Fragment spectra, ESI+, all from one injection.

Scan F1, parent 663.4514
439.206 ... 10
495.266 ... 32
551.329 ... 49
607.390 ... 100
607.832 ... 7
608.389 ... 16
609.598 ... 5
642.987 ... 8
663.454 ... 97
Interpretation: Likely Tris(2,4-di-tert-butylphenyl)phosphate, CC(C)(C)c1ccc(OP(=O)(Oc2ccc(C(C)(C)C)cc2C(C)(C)C)Oc2ccc(C(C)(C)C)cc2C(C)(C)C)c(C(C)(C)C)c1 (C42H63O4P, [M+H]+). Likely class: Organic phosphoric acids and derivatives. This scan alone may not settle the call. (p = 0.82). RT = 7.5 min.
Assigned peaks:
  663.454 precursor
  607.390 C38H56O4P+ loss of C4H8
  551.329 C34H48O4P+
  495.266 C30H40O4P+
Chance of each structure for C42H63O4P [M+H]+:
  0.82 Tris(2,4-di-tert-butylphenyl)phosphate, CC(C)(C)c1ccc(OP(=O)(Oc2ccc(C(C)(C)C)cc2C(C)(C)C)Oc2ccc(C(C)(C)C)cc2C(C)(C)C)c(C(C)(C)C)c1
  0.18 none of these

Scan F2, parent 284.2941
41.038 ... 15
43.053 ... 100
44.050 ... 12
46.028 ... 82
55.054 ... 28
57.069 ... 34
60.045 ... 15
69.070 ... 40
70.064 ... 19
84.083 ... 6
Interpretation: Ion C18H38NO+, likely [M+H]+ of C18H37NO; structure open. This scan alone may not settle the call. (p = 0.72). RT = 6.9 min.
Assigned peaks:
  70.064 C4H8N+
  69.070 C5H9+
  60.045 C2H6NO+
  57.069 C4H9+
  55.054 C4H7+
  46.028 CH4NO+
  44.050 C2H6N+
  43.053 C3H7+
  41.038 C3H5+
Chance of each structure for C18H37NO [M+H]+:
  0.33 Dodecanamide, N-hexyl-, CCCCCCCCCCCC(=O)NCCCCCC
  0.04 N-hexadecylacetamide, CCCCCCCCCCCCCCCCNC(C)=O
  0.63 none of these

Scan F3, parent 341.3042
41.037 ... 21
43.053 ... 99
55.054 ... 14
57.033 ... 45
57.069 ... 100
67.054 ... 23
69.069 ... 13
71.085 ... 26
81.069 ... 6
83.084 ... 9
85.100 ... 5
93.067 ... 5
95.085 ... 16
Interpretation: Ion C21H41O3+, likely [M+H]+ of C21H40O3; structure open. (p = 0.75). RT = 6.5 min.
Assigned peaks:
  95.085 C7H11+
  85.100 C6H13+
  83.084 C6H11+
  81.069 C6H9+
  71.085 C5H11+
  69.069 C5H9+
  67.054 C5H7+
  57.069 C4H9+
  57.033 C3H5O+
  55.054 C4H7+
Chance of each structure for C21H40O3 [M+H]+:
  0.33 Glycidyl stearate, CCCCCCCCCCCCCCCCCC(=O)OCC1CO1
  0.04 oxiran-2-ylmethyl 16-methylheptadecanoate, CC(C)CCCCCCCCCCCCCCC(=O)OCC1CO1
  0.04 oxiran-2-ylmethyl 2-octyldecanoate, CCCCCCCCC(CCCCCCCC)C(=O)OCC1CO1
  0.59 none of these

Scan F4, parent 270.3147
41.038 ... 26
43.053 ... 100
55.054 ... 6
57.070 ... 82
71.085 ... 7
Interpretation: Composition C18H40N+; not identified further. Likely class: Organonitrogen compounds. This scan alone may not settle the call. (p = 0.98). RT = 6.3 min.
Assigned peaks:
  71.085 C5H11+
  57.070 C4H9+
  55.054 C4H7+
  43.053 C3H7+
  41.038 C3H5+

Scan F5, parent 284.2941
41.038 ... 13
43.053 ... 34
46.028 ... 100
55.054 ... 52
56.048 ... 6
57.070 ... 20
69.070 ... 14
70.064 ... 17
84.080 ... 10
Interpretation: Ion C18H38NO+, likely [M+H]+ of C18H37NO; structure open. This scan alone may not settle the call. (p = 0.71). RT = 6.8 min.
Assigned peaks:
  84.080 C5H10N+
  70.064 C4H8N+
  69.070 C5H9+
  57.070 C4H9+
  56.048 C3H6N+
  55.054 C4H7+
  46.028 CH4NO+
  43.053 C3H7+
  41.038 C3H5+
Chance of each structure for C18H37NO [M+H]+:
  0.30 Dodecanamide, N-hexyl-, CCCCCCCCCCCC(=O)NCCCCCC
  0.03 N-hexadecylacetamide, CCCCCCCCCCCCCCCCNC(C)=O
  0.67 none of these

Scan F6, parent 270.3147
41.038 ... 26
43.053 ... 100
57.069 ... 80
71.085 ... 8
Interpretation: Composition C18H40N+; not identified further. Likely class: Organonitrogen compounds. This scan alone may not settle the call. (p = 0.98). RT = 6.2 min.
Assigned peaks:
  71.085 C5H11+
  57.069 C4H9+
  43.053 C3H7+
  41.038 C3H5+

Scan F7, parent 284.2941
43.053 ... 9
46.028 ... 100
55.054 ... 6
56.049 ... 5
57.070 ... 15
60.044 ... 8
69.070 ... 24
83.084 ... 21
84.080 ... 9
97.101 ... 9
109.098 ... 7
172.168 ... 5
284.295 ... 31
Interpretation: Ion C18H38NO+, likely [M+H]+ of C18H37NO; structure open. This scan alone may not settle the call. (p = 0.72). RT = 6.9 min.
Assigned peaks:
  284.295 precursor
  97.101 C7H13+
  84.080 C5H10N+
  83.084 C6H11+
  69.070 C5H9+
  60.044 C2H6NO+
  57.070 C4H9+
  56.049 C3H6N+
  55.054 C4H7+
  46.028 CH4NO+
  43.053 C3H7+
Chance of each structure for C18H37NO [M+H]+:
  0.33 Dodecanamide, N-hexyl-, CCCCCCCCCCCC(=O)NCCCCCC
  0.04 N-hexadecylacetamide, CCCCCCCCCCCCCCCCNC(C)=O
  0.63 none of these

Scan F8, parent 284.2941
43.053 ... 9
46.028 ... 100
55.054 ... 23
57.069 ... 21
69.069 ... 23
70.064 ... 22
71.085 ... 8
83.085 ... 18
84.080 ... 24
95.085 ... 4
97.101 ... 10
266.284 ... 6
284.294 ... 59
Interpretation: Best ion formula, uncertain: C18H38NO+. This scan alone may not settle the call. (p = 0.83). RT = 6.7 min.
Assigned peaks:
  284.294 precursor
  266.284 C18H36N+ loss of H2O
  97.101 C7H13+
  95.085 C7H11+
  84.080 C5H10N+
  83.085 C6H11+
  71.085 C5H11+
  70.064 C4H8N+
  69.069 C5H9+
  57.069 C4H9+
  55.054 C4H7+
  46.028 CH4NO+
  43.053 C3H7+
Chance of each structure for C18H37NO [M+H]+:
  0.26 Dodecanamide, N-hexyl-, CCCCCCCCCCCC(=O)NCCCCCC
  0.03 N-hexadecylacetamide, CCCCCCCCCCCCCCCCNC(C)=O
  0.71 none of these

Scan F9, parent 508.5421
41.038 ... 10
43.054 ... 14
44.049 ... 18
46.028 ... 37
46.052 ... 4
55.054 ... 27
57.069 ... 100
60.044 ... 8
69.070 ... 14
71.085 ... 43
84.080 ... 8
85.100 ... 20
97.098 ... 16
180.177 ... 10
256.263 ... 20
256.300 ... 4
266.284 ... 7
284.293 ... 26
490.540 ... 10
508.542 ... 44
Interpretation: Ion C34H70NO+, likely [M+H]+ of C34H69NO; structure open. (p = 0.81). RT = 8.5 min.
Assigned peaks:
  508.542 precursor
  284.293 C18H38NO+
  266.284 C18H36N+
  256.300 C17H38N+
  256.263 C16H34NO+
  85.100 C6H13+
  71.085 C5H11+
  69.070 C5H9+
  60.044 C2H6NO+
  57.069 C4H9+
  55.054 C4H7+
  46.028 CH4NO+
  44.049 C2H6N+
  43.054 C3H7+
  41.038 C3H5+

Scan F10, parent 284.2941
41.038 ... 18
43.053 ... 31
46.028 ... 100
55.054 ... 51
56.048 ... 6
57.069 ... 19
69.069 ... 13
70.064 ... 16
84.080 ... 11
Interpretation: Best ion formula, uncertain: C18H38NO+. This scan alone may not settle the call. (p = 0.84). RT = 6.8 min.
Assigned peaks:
  84.080 C5H10N+
  70.064 C4H8N+
  69.069 C5H9+
  57.069 C4H9+
  56.048 C3H6N+
  55.054 C4H7+
  46.028 CH4NO+
  43.053 C3H7+
  41.038 C3H5+
Chance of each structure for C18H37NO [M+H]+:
  0.26 Dodecanamide, N-hexyl-, CCCCCCCCCCCC(=O)NCCCCCC
  0.03 N-hexadecylacetamide, CCCCCCCCCCCCCCCCNC(C)=O
  0.71 none of these

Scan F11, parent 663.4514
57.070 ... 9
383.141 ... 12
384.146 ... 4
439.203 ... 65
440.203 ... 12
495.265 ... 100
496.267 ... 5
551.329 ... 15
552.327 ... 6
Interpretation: Likely Tris(2,4-di-tert-butylphenyl)phosphate, CC(C)(C)c1ccc(OP(=O)(Oc2ccc(C(C)(C)C)cc2C(C)(C)C)Oc2ccc(C(C)(C)C)cc2C(C)(C)C)c(C(C)(C)C)c1 (C42H63O4P, [M+H]+). Likely class: Organic phosphoric acids and derivatives. (p = 0.81). RT = 7.5 min.
Assigned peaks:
  551.329 C34H48O4P+
  495.265 C30H40O4P+
  439.203 C26H32O4P+
  383.141 C22H24O4P+
  57.070 C4H9+
Chance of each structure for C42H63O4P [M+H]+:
  0.81 Tris(2,4-di-tert-butylphenyl)phosphate, CC(C)(C)c1ccc(OP(=O)(Oc2ccc(C(C)(C)C)cc2C(C)(C)C)Oc2ccc(C(C)(C)C)cc2C(C)(C)C)c(C(C)(C)C)c1
  0.19 none of these

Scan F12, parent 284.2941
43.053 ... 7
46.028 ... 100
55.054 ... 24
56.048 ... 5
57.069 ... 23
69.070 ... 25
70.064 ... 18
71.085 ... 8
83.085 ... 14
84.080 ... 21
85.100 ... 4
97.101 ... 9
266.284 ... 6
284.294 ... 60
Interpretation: Composition C18H38NO+; not identified further. This scan alone may not settle the call. (p = 0.90). RT = 6.8 min.
Assigned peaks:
  284.294 precursor
  266.284 C18H36N+ loss of H2O
  97.101 C7H13+
  85.100 C6H13+
  84.080 C5H10N+
  83.085 C6H11+
  71.085 C5H11+
  70.064 C4H8N+
  69.070 C5H9+
  57.069 C4H9+
  56.048 C3H6N+
  55.054 C4H7+
  46.028 CH4NO+
  43.053 C3H7+
Chance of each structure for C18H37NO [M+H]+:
  0.30 Dodecanamide, N-hexyl-, CCCCCCCCCCCC(=O)NCCCCCC
  0.03 N-hexadecylacetamide, CCCCCCCCCCCCCCCCNC(C)=O
  0.67 none of these

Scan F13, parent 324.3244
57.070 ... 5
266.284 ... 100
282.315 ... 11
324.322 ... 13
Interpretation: Best ion formula, uncertain: C21H42NO+. (p = 0.79). RT = 7.1 min.
Assigned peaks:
  324.322 precursor
  282.315 C19H40N+ loss of C2H2O
  266.284 C18H36N+ loss of C3H6O
  57.070 C4H9+
Chance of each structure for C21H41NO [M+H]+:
  0.14 2-heptadecyl-5-methyl-4,5-dihydro-1,3-oxazole, CCCCCCCCCCCCCCCCCC1=NCC(C)O1
  0.06 4-aminohenicos-12-en-2-one, CCCCCCCCC=CCCCCCCCC(N)CC(C)=O
  0.80 none of these

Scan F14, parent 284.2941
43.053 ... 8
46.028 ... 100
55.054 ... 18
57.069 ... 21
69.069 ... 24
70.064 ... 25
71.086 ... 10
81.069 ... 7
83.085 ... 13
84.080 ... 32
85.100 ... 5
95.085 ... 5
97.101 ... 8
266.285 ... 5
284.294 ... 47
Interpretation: Ion C18H38NO+, likely [M+H]+ of C18H37NO; structure open. This scan alone may not settle the call. (p = 0.72). RT = 6.8 min.
Assigned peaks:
  284.294 precursor
  266.285 C18H36N+ loss of H2O
  97.101 C7H13+
  95.085 C7H11+
  85.100 C6H13+
  84.080 C5H10N+
  83.085 C6H11+
  71.086 C5H11+
  70.064 C4H8N+
  69.069 C5H9+
  57.069 C4H9+
  55.054 C4H7+
  46.028 CH4NO+
Chance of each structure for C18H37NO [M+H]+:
  0.33 Dodecanamide, N-hexyl-, CCCCCCCCCCCC(=O)NCCCCCC
  0.04 N-hexadecylacetamide, CCCCCCCCCCCCCCCCNC(C)=O
  0.63 none of these

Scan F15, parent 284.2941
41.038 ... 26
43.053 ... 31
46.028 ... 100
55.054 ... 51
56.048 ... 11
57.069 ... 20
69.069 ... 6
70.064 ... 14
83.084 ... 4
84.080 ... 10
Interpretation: Ion C18H38NO+, likely [M+H]+ of C18H37NO; structure open. This scan alone may not settle the call. (p = 0.72). RT = 6.9 min.
Assigned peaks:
  84.080 C5H10N+
  70.064 C4H8N+
  69.069 C5H9+
  57.069 C4H9+
  56.048 C3H6N+
  55.054 C4H7+
  46.028 CH4NO+
  43.053 C3H7+
  41.038 C3H5+
Chance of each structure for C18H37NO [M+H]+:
  0.33 Dodecanamide, N-hexyl-, CCCCCCCCCCCC(=O)NCCCCCC
  0.04 N-hexadecylacetamide, CCCCCCCCCCCCCCCCNC(C)=O
  0.63 none of these

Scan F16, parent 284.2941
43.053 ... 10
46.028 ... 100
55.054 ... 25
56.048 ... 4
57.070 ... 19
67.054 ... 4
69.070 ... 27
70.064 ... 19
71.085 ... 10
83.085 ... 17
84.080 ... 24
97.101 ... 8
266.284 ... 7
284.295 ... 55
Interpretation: Ion C18H38NO+, likely [M+H]+ of C18H37NO; structure open. This scan alone may not settle the call. (p = 0.70). RT = 6.8 min.
Assigned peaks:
  284.295 precursor
  266.284 C18H36N+ loss of H2O
  97.101 C7H13+
  84.080 C5H10N+
  83.085 C6H11+
  71.085 C5H11+
  70.064 C4H8N+
  69.070 C5H9+
  67.054 C5H7+
  57.070 C4H9+
  56.048 C3H6N+
  55.054 C4H7+
  46.028 CH4NO+
  43.053 C3H7+
Chance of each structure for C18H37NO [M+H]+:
  0.30 Dodecanamide, N-hexyl-, CCCCCCCCCCCC(=O)NCCCCCC
  0.03 N-hexadecylacetamide, CCCCCCCCCCCCCCCCNC(C)=O
  0.67 none of these

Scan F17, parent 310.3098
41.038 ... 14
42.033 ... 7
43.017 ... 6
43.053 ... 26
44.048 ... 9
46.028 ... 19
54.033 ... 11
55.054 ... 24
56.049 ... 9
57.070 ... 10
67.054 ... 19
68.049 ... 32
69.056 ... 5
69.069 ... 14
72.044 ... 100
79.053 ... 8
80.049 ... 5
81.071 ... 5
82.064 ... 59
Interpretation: Ion C20H40NO+, likely [M+H]+ of C20H39NO; structure open. This scan alone may not settle the call. (p = 0.87). RT = 6.9 min.
Assigned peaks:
  82.064 C5H8N+
  80.049 C5H6N+
  79.053 C6H7+
  72.044 C3H6NO+
  69.069 C5H9+
  68.049 C4H6N+
  67.054 C5H7+
  57.070 C4H9+
  56.049 C3H6N+
  55.054 C4H7+
  54.033 C3H4N+
  46.028 CH4NO+
  43.053 C3H7+
  43.017 C2H3O+
  42.033 C2H4N+
  41.038 C3H5+
Chance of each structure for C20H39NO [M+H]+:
  0.08 CCCCCCCCCCCCCCCCCC=CC=NO (in silico)
  0.08 CC(=CC=NO)CCCC(C)CCCC(C)CCCC(C)C
  0.84 none of these

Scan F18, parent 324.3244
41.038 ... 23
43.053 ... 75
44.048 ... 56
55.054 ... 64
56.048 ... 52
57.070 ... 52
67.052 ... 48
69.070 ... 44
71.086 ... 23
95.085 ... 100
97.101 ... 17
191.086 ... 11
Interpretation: Best ion formula, uncertain: C21H42NO+. (p = 0.65). RT = 7.1 min.
Assigned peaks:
  97.101 C7H13+
  95.085 C7H11+
  71.086 C5H11+
  69.070 C5H9+
  57.070 C4H9+
  55.054 C4H7+
  43.053 C3H7+
  41.038 C3H5+

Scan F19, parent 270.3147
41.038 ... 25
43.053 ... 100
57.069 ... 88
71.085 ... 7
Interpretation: Composition C18H40N+; not identified further. Likely class: Organonitrogen compounds. This scan alone may not settle the call. (p = 0.98). RT = 6.2 min.
Assigned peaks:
  71.085 C5H11+
  57.069 C4H9+
  43.053 C3H7+
  41.038 C3H5+

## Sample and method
Organism or sample type: Phaeobacter piscinae
Acquired on: 6540 Q-TOF LC/MS
Preparation in this study: Cultures grown stagnant in IOCG medium at 25 C in 6-well plates, extracted, analysed by LC-MS/MS on an Agilent 6540 Q-TOF; five biological replicates per group.
Genome: PRJNA266107
Genotype: wild type
Time: 72 h
Strain: S26
Title: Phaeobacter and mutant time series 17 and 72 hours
Tags: Marine, Bacteria, Phaeobacter, Tropodithietic acid
